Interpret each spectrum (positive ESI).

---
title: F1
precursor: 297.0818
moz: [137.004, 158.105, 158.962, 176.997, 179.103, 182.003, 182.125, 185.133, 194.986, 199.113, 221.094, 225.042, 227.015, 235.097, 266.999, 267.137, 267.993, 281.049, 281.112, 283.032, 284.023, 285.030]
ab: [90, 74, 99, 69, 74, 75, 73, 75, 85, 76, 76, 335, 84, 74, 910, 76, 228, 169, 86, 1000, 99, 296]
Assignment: Reads as siloxane background ion. This scan alone may not settle the call. tR 341 s.

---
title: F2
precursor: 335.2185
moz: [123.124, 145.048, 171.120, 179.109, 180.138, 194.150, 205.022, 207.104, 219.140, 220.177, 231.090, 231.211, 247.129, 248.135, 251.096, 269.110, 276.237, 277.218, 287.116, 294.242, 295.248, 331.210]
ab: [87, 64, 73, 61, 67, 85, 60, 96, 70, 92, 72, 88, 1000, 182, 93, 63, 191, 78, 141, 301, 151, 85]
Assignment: Best ion formula, uncertain: C18H32NaO4+. This scan alone may not settle the call. tR 369 s.

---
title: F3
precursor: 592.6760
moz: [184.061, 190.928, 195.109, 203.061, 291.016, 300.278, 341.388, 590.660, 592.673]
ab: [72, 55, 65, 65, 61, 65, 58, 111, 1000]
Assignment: Best ion formula, uncertain: C41H86N+. This scan alone may not settle the call. tR 405 s.

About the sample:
Instrument: maXis
Method: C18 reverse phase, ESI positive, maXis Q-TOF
Run type: blank
Data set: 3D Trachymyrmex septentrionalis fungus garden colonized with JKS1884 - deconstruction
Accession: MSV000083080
